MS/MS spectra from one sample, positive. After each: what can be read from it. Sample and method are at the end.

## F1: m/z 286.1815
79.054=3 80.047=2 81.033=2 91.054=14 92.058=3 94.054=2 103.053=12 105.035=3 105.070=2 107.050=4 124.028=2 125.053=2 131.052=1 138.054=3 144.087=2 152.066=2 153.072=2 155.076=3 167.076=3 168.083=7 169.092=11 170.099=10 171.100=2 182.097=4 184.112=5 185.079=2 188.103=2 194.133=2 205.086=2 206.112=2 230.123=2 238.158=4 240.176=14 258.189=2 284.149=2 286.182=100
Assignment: Precursor loses CO to 258.189, CH2O2 to 240.176. Fragment formulas: 240.176 C17H22N+, 184.112 C13H14N+, 170.099 C12H12N+, 107.050 C7H7O+, 103.053 C8H7+, 91.054 C7H7+. C18H24NO2+; most likely C18H23NO2 as [M+H]+. No structure assigned. RT 5.3 min.
Possible structures for C18H23NO2 [M+H]+ (probability): 2-(2-pentylpyrrol-1-yl)-3-phenylpropanoic acid, CCCCCc1cccn1C(Cc1ccccc1)C(=O)O (31%); none of these (69%)

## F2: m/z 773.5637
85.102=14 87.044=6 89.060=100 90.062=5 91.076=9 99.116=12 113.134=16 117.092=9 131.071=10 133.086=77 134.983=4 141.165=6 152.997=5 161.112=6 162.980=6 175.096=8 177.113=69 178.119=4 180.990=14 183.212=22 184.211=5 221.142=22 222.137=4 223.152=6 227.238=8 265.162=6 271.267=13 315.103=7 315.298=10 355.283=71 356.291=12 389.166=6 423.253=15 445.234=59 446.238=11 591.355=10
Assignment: Ion formula probably C39H81O14+. This ion alone may not settle the call. RT 6.2 min.

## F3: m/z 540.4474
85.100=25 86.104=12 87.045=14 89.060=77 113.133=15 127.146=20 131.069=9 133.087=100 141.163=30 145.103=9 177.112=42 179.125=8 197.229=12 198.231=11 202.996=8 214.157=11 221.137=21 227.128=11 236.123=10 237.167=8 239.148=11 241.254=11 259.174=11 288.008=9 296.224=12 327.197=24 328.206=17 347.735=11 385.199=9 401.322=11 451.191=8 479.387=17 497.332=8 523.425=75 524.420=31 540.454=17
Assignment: Precursor loses NH3 to 523.425. Peaks explained: 524.420 C27H58NO8+, 523.425 C28H59O8+, 141.163 C10H21+, 85.100 C6H13+. Ion formula probably C28H62NO8+. Likely class: Organooxygen compounds. RT 6.4 min.

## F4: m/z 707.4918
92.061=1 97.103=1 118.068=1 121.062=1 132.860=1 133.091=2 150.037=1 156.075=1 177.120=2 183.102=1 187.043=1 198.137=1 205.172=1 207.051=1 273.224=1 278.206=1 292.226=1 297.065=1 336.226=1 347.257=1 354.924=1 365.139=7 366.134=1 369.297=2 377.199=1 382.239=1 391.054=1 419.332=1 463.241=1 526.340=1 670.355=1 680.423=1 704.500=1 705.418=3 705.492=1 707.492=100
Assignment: Ion formula probably C35H72NaO12+. This ion alone may not settle the call. RT 6.4 min.

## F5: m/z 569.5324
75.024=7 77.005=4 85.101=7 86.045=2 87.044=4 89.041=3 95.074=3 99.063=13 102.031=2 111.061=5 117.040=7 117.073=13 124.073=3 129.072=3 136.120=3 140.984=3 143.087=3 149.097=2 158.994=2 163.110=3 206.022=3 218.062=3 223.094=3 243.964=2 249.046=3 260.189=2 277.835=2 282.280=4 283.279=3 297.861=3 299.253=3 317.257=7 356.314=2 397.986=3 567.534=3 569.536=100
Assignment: Small ions: 143.087 C11H11+, 87.044 C4H7O2+, 85.101 C6H13+. No formula scored well. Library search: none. RT 7.2 min.

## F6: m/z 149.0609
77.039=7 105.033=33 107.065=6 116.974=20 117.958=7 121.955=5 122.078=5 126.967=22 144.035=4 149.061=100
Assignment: Peaks explained: 105.033 C7H5O+, 77.039 C6H5+. Tentatively Cinnamic acid, O=C(O)C=Cc1ccccc1 (C9H8O2, [M+H]+). RT 8.3 min.

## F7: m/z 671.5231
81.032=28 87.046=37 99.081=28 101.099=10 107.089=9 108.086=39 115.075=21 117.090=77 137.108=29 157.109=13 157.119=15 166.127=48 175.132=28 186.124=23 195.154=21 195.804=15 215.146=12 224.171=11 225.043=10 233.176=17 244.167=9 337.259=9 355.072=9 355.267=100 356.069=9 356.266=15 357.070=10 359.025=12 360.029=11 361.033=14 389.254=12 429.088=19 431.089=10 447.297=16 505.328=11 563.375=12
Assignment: Ion formula C42H71O6+; adduct and structure open. This scan alone may not settle the call. Some main peaks are unassigned, so the spectrum may be mixed. RT 8.5 min.

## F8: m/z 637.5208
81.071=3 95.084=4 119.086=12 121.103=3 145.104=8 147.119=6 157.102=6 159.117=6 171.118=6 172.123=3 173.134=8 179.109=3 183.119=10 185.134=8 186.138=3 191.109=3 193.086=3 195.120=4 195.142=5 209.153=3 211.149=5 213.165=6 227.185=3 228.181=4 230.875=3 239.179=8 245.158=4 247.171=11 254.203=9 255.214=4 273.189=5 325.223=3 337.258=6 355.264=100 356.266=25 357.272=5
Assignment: Fragments: 355.264 C24H35O2+, 247.171 C16H23O2+, 185.134 C14H17+, 183.119 C14H15+, 173.134 C13H17+, 119.086 C9H11+. Ion formula probably C42H69O4+. RT 8.9 min.

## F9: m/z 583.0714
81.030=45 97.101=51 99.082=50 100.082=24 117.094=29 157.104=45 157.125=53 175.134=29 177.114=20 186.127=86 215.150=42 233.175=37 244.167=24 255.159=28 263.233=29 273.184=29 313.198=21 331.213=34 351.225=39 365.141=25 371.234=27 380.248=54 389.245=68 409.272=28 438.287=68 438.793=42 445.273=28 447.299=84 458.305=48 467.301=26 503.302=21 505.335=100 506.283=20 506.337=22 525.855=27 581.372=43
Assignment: Small ions: 99.082 C6H11O+, 97.101 C7H13+. No formula scored well. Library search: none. RT 9.1 min.

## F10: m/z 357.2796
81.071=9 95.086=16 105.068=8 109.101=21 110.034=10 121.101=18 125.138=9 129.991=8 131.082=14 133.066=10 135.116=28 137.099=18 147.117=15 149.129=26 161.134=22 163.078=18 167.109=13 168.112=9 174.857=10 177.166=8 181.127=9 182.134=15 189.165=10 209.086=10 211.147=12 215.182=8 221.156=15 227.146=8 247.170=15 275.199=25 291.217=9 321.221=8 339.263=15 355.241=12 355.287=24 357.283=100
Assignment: Peaks explained: 161.134 C12H17+, 121.101 C9H13+, 109.101 C8H13+. Ion formula probably C24H37O2+. RT 9.8 min.

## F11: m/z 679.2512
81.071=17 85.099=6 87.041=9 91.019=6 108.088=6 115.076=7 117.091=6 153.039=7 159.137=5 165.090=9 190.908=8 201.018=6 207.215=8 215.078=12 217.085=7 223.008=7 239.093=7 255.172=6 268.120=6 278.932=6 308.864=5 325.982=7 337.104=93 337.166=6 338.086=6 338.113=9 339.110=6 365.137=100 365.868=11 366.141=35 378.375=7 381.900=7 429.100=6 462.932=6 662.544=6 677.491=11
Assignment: Small ions: 81.071 C6H9+. No formula scored well. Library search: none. RT 9.9 min.

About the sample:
Organism: Homo sapiens
MS platform: maXis
Preparation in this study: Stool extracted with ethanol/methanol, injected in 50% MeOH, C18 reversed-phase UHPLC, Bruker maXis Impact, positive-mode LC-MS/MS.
Sample metadata: recent antibiotic use: <1 month; extract: ethanol extraction; clinical group: rotavirus vaccine non-responder; material: stool
Project: CMI - UVA Fecal Metabolomics 10.11.2018
Accession: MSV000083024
